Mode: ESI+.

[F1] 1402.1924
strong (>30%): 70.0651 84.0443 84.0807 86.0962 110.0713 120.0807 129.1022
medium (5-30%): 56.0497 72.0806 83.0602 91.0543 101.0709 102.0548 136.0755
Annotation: By mass alone: 136.0755 C8H10NO+, 129.1022 C6H13N2O+, 120.0807 C8H10N+, 110.0713 C5H8N3+, 102.0548 C4H8NO2+, 101.0709 C4H9N2O+, 91.0543 C7H7+, 86.0962 C5H12N+, 84.0807 C5H10N+, 84.0443 C4H6NO+, 83.0602 C4H7N2+, 72.0806 C4H10N+, 70.0651 C4H8N+, 56.0497 C3H6N+. Possible markers: 136.0755 (tyrosine immonium), 120.0807 (phenylalanine immonium), 110.0713 (histidine immonium). No formula scored well. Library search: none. RT = 6.0 min

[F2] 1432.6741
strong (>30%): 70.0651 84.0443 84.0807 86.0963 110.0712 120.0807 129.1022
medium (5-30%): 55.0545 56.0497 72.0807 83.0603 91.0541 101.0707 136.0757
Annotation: By mass alone: 136.0757 C8H10NO+, 129.1022 C6H13N2O+, 120.0807 C8H10N+, 110.0712 C5H8N3+, 101.0707 C4H9N2O+, 91.0541 C7H7+, 86.0963 C5H12N+, 84.0807 C5H10N+, 84.0443 C4H6NO+, 83.0603 C4H7N2+, 72.0807 C4H10N+, 70.0651 C4H8N+, 56.0497 C3H6N+, 55.0545 C4H7+. Possible markers: 136.0757 (tyrosine immonium), 120.0807 (phenylalanine immonium), 110.0712 (histidine immonium). No formula scored well. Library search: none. RT = 5.8 min

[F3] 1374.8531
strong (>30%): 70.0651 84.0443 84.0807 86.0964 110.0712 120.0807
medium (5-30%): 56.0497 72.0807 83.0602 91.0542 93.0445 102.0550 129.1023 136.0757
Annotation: By mass alone: 136.0757 C8H10NO+, 129.1023 C6H13N2O+, 120.0807 C8H10N+, 110.0712 C5H8N3+, 102.0550 C4H8NO2+, 93.0445 C5H5N2+, 91.0542 C7H7+, 86.0964 C5H12N+, 84.0807 C5H10N+, 84.0443 C4H6NO+, 83.0602 C4H7N2+, 72.0807 C4H10N+, 70.0651 C4H8N+, 56.0497 C3H6N+. Possible markers: 120.0807 (phenylalanine immonium), 110.0712 (histidine immonium), 86.0964 (leucine or isoleucine immonium). No formula scored well. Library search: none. RT = 5.8 min

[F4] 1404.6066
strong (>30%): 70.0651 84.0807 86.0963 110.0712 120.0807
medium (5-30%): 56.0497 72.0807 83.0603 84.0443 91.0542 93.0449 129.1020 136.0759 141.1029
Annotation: By mass alone: 136.0759 C8H10NO+, 129.1020 C6H13N2O+, 120.0807 C8H10N+, 110.0712 C5H8N3+, 93.0449 C5H5N2+, 91.0542 C7H7+, 86.0963 C5H12N+, 84.0807 C5H10N+, 84.0443 C4H6NO+, 83.0603 C4H7N2+, 72.0807 C4H10N+, 70.0651 C4H8N+, 56.0497 C3H6N+. Possible markers: 120.0807 (phenylalanine immonium), 110.0712 (histidine immonium), 86.0963 (leucine or isoleucine immonium). No formula scored well. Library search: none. RT = 5.8 min

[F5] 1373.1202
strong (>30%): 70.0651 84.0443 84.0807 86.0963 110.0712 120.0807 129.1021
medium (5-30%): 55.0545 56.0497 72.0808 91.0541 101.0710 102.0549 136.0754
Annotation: By mass alone: 136.0754 C8H10NO+, 129.1021 C6H13N2O+, 120.0807 C8H10N+, 110.0712 C5H8N3+, 102.0549 C4H8NO2+, 101.0710 C4H9N2O+, 91.0541 C7H7+, 86.0963 C5H12N+, 84.0807 C5H10N+, 84.0443 C4H6NO+, 72.0808 C4H10N+, 70.0651 C4H8N+, 56.0497 C3H6N+, 55.0545 C4H7+. Possible markers: 136.0754 (tyrosine immonium), 120.0807 (phenylalanine immonium), 110.0712 (histidine immonium). No formula scored well. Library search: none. RT = 6.0 min

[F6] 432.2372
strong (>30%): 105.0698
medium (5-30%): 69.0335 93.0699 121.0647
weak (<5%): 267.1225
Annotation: Tentative composition C24H34NO6+. (p = 0.85). RT = 6.0 min.
Assigned peaks: 267.1225 C14H19O5+; 121.0647 C8H9O+; 105.0698 C8H9+; 93.0699 C7H9+; 69.0335 C4H5O+

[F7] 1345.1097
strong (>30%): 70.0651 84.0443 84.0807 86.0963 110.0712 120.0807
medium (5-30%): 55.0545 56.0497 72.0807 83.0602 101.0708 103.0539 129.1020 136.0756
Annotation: By mass alone: 136.0756 C8H10NO+, 129.1020 C6H13N2O+, 120.0807 C8H10N+, 110.0712 C5H8N3+, 103.0539 C8H7+, 101.0708 C4H9N2O+, 86.0963 C5H12N+, 84.0807 C5H10N+, 84.0443 C4H6NO+, 83.0602 C4H7N2+, 72.0807 C4H10N+, 70.0651 C4H8N+, 56.0497 C3H6N+, 55.0545 C4H7+. Possible markers: 136.0756 (tyrosine immonium), 120.0807 (phenylalanine immonium), 110.0712 (histidine immonium). No formula scored well. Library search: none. RT = 5.7 min

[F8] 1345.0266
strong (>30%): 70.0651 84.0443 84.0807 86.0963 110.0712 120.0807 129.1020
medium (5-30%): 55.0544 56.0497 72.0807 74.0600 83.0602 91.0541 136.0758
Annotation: By mass alone: 136.0758 C8H10NO+, 129.1020 C6H13N2O+, 120.0807 C8H10N+, 110.0712 C5H8N3+, 91.0541 C7H7+, 86.0963 C5H12N+, 84.0807 C5H10N+, 84.0443 C4H6NO+, 83.0602 C4H7N2+, 74.0600 C3H8NO+, 72.0807 C4H10N+, 70.0651 C4H8N+, 56.0497 C3H6N+, 55.0544 C4H7+. Possible markers: 136.0758 (tyrosine immonium), 120.0807 (phenylalanine immonium), 110.0712 (histidine immonium). No formula scored well. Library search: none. RT = 5.7 min

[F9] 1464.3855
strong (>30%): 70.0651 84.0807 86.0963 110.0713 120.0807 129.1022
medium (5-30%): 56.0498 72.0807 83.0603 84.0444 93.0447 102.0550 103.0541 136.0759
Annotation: By mass alone: 136.0759 C8H10NO+, 129.1022 C6H13N2O+, 120.0807 C8H10N+, 110.0713 C5H8N3+, 103.0541 C8H7+, 102.0550 C4H8NO2+, 93.0447 C5H5N2+, 86.0963 C5H12N+, 84.0807 C5H10N+, 84.0444 C4H6NO+, 83.0603 C4H7N2+, 72.0807 C4H10N+, 70.0651 C4H8N+, 56.0498 C3H6N+. Possible markers: 120.0807 (phenylalanine immonium), 110.0713 (histidine immonium), 86.0963 (leucine or isoleucine immonium). No formula scored well. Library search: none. RT = 5.8 min

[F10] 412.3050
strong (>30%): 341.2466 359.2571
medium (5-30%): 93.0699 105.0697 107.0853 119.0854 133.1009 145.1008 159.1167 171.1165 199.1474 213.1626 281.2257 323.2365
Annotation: Tentatively Norcholic acid, CC(CC(=O)O)C1CCC2C3C(O)CC4CC(O)CCC4(C)C3CC(O)C12C (C23H38O5, [M+NH4]+). Class: Steroids and steroid derivatives. (p = 0.52). RT = 5.8 min.
Candidates for C23H38O5 [M+NH4]+, with the chance of each: Norcholic acid, CC(CC(=O)O)C1CCC2C3C(O)CC4CC(O)CCC4(C)C3CC(O)C12C (0.52); CC(CCC(=O)O)C1CCC2C1C(O)CC1C2C(O)CC2CC(O)CCC21C (0.08); CC(CCC(=O)O)C1CCC2C3C(O)CC4CC(O)CCC4C3CC(O)C12C (0.05); Noravicholic acid, CC(CC(=O)O)C1C(O)CC2C3C(O)CC4CC(O)CCC4(C)C3CCC21C (0.04); CC(CCC(=O)O)C1C(O)CC2C1CCC1C2C(O)CC2CC(O)CCC21C (0.04); none of these (0.27)
Assigned peaks: 359.2571 C23H35O3+ (loss of 2 H2O + NH3); 341.2466 C23H33O2+ (loss of H9NO3); 323.2365 C23H31O+ (loss of H11NO4); 281.2257 C21H29+; 213.1626 C16H21+; 199.1474 C15H19+; 171.1165 C13H15+; 159.1167 C12H15+; 145.1008 C11H13+; 133.1009 C10H13+; 119.0854 C9H11+; 107.0853 C8H11+; 105.0697 C8H9+; 93.0699 C7H9+

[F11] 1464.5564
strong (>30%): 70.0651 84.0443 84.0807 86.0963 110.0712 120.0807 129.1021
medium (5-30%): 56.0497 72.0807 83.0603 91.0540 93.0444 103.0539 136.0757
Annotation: By mass alone: 136.0757 C8H10NO+, 129.1021 C6H13N2O+, 120.0807 C8H10N+, 110.0712 C5H8N3+, 103.0539 C8H7+, 93.0444 C5H5N2+, 91.0540 C7H7+, 86.0963 C5H12N+, 84.0807 C5H10N+, 84.0443 C4H6NO+, 83.0603 C4H7N2+, 72.0807 C4H10N+, 70.0651 C4H8N+, 56.0497 C3H6N+. Possible markers: 136.0757 (tyrosine immonium), 120.0807 (phenylalanine immonium), 110.0712 (histidine immonium). No formula scored well. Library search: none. RT = 5.7 min

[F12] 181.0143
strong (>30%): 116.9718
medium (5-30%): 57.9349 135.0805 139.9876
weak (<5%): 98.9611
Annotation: Reads as inorganic or metal-containing ion. (p = 0.80). RT = 5.9 min

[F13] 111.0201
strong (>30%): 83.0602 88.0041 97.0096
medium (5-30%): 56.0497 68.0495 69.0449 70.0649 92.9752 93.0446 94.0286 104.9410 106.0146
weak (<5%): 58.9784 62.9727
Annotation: No formula scored well. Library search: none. RT = 5.8 min

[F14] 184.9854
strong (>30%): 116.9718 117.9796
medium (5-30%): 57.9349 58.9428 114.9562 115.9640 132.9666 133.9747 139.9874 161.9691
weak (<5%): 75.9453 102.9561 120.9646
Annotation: Reads as inorganic or metal-containing ion. (p = 0.80). RT = 5.8 min

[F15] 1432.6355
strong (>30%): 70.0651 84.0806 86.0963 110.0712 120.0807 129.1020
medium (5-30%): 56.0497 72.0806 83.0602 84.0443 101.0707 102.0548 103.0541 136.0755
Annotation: By mass alone: 136.0755 C8H10NO+, 129.1020 C6H13N2O+, 120.0807 C8H10N+, 110.0712 C5H8N3+, 103.0541 C8H7+, 102.0548 C4H8NO2+, 101.0707 C4H9N2O+, 86.0963 C5H12N+, 84.0806 C5H10N+, 84.0443 C4H6NO+, 83.0602 C4H7N2+, 72.0806 C4H10N+, 70.0651 C4H8N+, 56.0497 C3H6N+. Possible markers: 136.0755 (tyrosine immonium), 120.0807 (phenylalanine immonium), 110.0712 (histidine immonium). No formula scored well. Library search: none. RT = 5.7 min

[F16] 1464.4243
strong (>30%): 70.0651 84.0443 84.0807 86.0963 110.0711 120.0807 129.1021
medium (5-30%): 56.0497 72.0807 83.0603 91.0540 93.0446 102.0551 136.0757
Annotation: By mass alone: 136.0757 C8H10NO+, 129.1021 C6H13N2O+, 120.0807 C8H10N+, 110.0711 C5H8N3+, 102.0551 C4H8NO2+, 93.0446 C5H5N2+, 91.0540 C7H7+, 86.0963 C5H12N+, 84.0807 C5H10N+, 84.0443 C4H6NO+, 83.0603 C4H7N2+, 72.0807 C4H10N+, 70.0651 C4H8N+, 56.0497 C3H6N+. Possible markers: 136.0757 (tyrosine immonium), 120.0807 (phenylalanine immonium), 110.0711 (histidine immonium). No formula scored well. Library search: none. RT = 5.7 min

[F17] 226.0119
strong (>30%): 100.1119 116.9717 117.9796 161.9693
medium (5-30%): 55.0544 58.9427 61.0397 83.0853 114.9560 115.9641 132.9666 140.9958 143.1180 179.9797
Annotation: Reads as inorganic or metal-containing ion. (p = 0.80). RT = 6.0 min

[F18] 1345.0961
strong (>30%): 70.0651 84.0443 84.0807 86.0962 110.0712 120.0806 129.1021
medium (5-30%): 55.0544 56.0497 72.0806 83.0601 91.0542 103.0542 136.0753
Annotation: By mass alone: 136.0753 C8H10NO+, 129.1021 C6H13N2O+, 120.0806 C8H10N+, 110.0712 C5H8N3+, 103.0542 C8H7+, 91.0542 C7H7+, 86.0962 C5H12N+, 84.0807 C5H10N+, 84.0443 C4H6NO+, 83.0601 C4H7N2+, 72.0806 C4H10N+, 70.0651 C4H8N+, 56.0497 C3H6N+, 55.0544 C4H7+. Possible markers: 136.0753 (tyrosine immonium), 120.0806 (phenylalanine immonium), 110.0712 (histidine immonium). No formula scored well. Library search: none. RT = 5.9 min

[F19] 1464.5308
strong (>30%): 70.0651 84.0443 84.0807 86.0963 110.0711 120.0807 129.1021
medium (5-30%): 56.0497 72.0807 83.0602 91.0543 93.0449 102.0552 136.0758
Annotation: By mass alone: 136.0758 C8H10NO+, 129.1021 C6H13N2O+, 120.0807 C8H10N+, 110.0711 C5H8N3+, 102.0552 C4H8NO2+, 93.0449 C5H5N2+, 91.0543 C7H7+, 86.0963 C5H12N+, 84.0807 C5H10N+, 84.0443 C4H6NO+, 83.0602 C4H7N2+, 72.0807 C4H10N+, 70.0651 C4H8N+, 56.0497 C3H6N+. Possible markers: 136.0758 (tyrosine immonium), 120.0807 (phenylalanine immonium), 110.0711 (histidine immonium). No formula scored well. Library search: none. RT = 6.0 min

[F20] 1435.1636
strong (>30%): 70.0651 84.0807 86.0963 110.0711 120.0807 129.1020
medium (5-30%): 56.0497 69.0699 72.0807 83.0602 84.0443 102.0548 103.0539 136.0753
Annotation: By mass alone: 136.0753 C8H10NO+, 129.1020 C6H13N2O+, 120.0807 C8H10N+, 110.0711 C5H8N3+, 103.0539 C8H7+, 102.0548 C4H8NO2+, 86.0963 C5H12N+, 84.0807 C5H10N+, 84.0443 C4H6NO+, 83.0602 C4H7N2+, 72.0807 C4H10N+, 70.0651 C4H8N+, 69.0699 C5H9+, 56.0497 C3H6N+. Possible markers: 136.0753 (tyrosine immonium), 120.0807 (phenylalanine immonium), 110.0711 (histidine immonium). No formula scored well. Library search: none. RT = 6.0 min

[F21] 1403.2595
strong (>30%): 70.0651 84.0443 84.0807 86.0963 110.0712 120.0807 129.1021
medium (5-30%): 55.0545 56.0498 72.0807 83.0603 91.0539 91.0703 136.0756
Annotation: By mass alone: 136.0756 C8H10NO+, 129.1021 C6H13N2O+, 120.0807 C8H10N+, 110.0712 C5H8N3+, 91.0539 C7H7+, 86.0963 C5H12N+, 84.0807 C5H10N+, 84.0443 C4H6NO+, 83.0603 C4H7N2+, 72.0807 C4H10N+, 70.0651 C4H8N+, 56.0498 C3H6N+, 55.0545 C4H7+. Possible markers: 136.0756 (tyrosine immonium), 120.0807 (phenylalanine immonium), 110.0712 (histidine immonium). No formula scored well. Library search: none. RT = 5.8 min

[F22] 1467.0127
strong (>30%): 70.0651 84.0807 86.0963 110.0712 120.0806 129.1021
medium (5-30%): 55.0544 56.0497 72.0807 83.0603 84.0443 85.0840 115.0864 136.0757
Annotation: By mass alone: 136.0757 C8H10NO+, 129.1021 C6H13N2O+, 120.0806 C8H10N+, 115.0864 C5H11N2O+, 110.0712 C5H8N3+, 86.0963 C5H12N+, 84.0807 C5H10N+, 84.0443 C4H6NO+, 83.0603 C4H7N2+, 72.0807 C4H10N+, 70.0651 C4H8N+, 56.0497 C3H6N+, 55.0544 C4H7+. Possible markers: 136.0757 (tyrosine immonium), 120.0806 (phenylalanine immonium), 110.0712 (histidine immonium). No formula scored well. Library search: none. RT = 5.7 min

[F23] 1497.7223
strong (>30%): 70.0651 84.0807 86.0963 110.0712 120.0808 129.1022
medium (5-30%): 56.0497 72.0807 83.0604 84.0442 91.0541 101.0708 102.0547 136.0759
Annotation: By mass alone: 136.0759 C8H10NO+, 129.1022 C6H13N2O+, 120.0808 C8H10N+, 110.0712 C5H8N3+, 102.0547 C4H8NO2+, 101.0708 C4H9N2O+, 91.0541 C7H7+, 86.0963 C5H12N+, 84.0807 C5H10N+, 84.0442 C4H6NO+, 83.0604 C4H7N2+, 72.0807 C4H10N+, 70.0651 C4H8N+, 56.0497 C3H6N+. Possible markers: 136.0759 (tyrosine immonium), 120.0808 (phenylalanine immonium), 110.0712 (histidine immonium). No formula scored well. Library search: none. RT = 5.8 min

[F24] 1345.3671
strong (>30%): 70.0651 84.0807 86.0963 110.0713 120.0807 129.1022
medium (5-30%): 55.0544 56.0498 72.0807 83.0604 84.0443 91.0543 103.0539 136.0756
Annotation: By mass alone: 136.0756 C8H10NO+, 129.1022 C6H13N2O+, 120.0807 C8H10N+, 110.0713 C5H8N3+, 103.0539 C8H7+, 91.0543 C7H7+, 86.0963 C5H12N+, 84.0807 C5H10N+, 84.0443 C4H6NO+, 83.0604 C4H7N2+, 72.0807 C4H10N+, 70.0651 C4H8N+, 56.0498 C3H6N+, 55.0544 C4H7+. Possible markers: 136.0756 (tyrosine immonium), 120.0807 (phenylalanine immonium), 110.0713 (histidine immonium). No formula scored well. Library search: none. RT = 5.8 min

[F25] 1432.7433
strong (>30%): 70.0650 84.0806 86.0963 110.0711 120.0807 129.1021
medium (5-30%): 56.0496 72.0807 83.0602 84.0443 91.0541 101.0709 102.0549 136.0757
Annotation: By mass alone: 136.0757 C8H10NO+, 129.1021 C6H13N2O+, 120.0807 C8H10N+, 110.0711 C5H8N3+, 102.0549 C4H8NO2+, 101.0709 C4H9N2O+, 91.0541 C7H7+, 86.0963 C5H12N+, 84.0806 C5H10N+, 84.0443 C4H6NO+, 83.0602 C4H7N2+, 72.0807 C4H10N+, 70.0650 C4H8N+, 56.0496 C3H6N+. Possible markers: 136.0757 (tyrosine immonium), 120.0807 (phenylalanine immonium), 110.0711 (histidine immonium). No formula scored well. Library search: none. RT = 5.7 min

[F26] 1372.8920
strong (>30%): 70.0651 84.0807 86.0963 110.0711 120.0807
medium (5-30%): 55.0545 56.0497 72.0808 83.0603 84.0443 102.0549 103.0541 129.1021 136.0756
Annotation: By mass alone: 136.0756 C8H10NO+, 129.1021 C6H13N2O+, 120.0807 C8H10N+, 110.0711 C5H8N3+, 103.0541 C8H7+, 102.0549 C4H8NO2+, 86.0963 C5H12N+, 84.0807 C5H10N+, 84.0443 C4H6NO+, 83.0603 C4H7N2+, 72.0808 C4H10N+, 70.0651 C4H8N+, 56.0497 C3H6N+, 55.0545 C4H7+. Possible markers: 120.0807 (phenylalanine immonium), 110.0711 (histidine immonium), 86.0963 (leucine or isoleucine immonium). No formula scored well. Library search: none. RT = 5.8 min

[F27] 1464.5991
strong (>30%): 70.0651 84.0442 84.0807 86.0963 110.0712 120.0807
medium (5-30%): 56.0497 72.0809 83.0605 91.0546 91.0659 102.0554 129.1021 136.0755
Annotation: By mass alone: 136.0755 C8H10NO+, 129.1021 C6H13N2O+, 120.0807 C8H10N+, 110.0712 C5H8N3+, 102.0554 C4H8NO2+, 91.0546 C7H7+, 86.0963 C5H12N+, 84.0807 C5H10N+, 84.0442 C4H6NO+, 83.0605 C4H7N2+, 72.0809 C4H10N+, 70.0651 C4H8N+, 56.0497 C3H6N+. Possible markers: 136.0755 (tyrosine immonium), 120.0807 (phenylalanine immonium), 110.0712 (histidine immonium). No formula scored well. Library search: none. RT = 6.0 min

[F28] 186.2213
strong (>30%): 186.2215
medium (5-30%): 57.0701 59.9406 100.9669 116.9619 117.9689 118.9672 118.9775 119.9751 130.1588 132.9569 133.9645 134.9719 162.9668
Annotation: Composition C12H28N+; not identified further. RT = 6.0 min

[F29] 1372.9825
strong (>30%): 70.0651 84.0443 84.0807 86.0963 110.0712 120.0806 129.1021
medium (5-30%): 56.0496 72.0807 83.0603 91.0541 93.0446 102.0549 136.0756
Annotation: By mass alone: 136.0756 C8H10NO+, 129.1021 C6H13N2O+, 120.0806 C8H10N+, 110.0712 C5H8N3+, 102.0549 C4H8NO2+, 93.0446 C5H5N2+, 91.0541 C7H7+, 86.0963 C5H12N+, 84.0807 C5H10N+, 84.0443 C4H6NO+, 83.0603 C4H7N2+, 72.0807 C4H10N+, 70.0651 C4H8N+, 56.0496 C3H6N+. Possible markers: 136.0756 (tyrosine immonium), 120.0806 (phenylalanine immonium), 110.0712 (histidine immonium). No formula scored well. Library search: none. RT = 5.7 min

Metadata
Source: Mus musculus
Instrument: Q Exactive
Material: blood serum
Extract: 70% methanol
Title: BAAT knockout mouse metabolome
Keywords: Mouse, bile acid, BAAT
MassIVE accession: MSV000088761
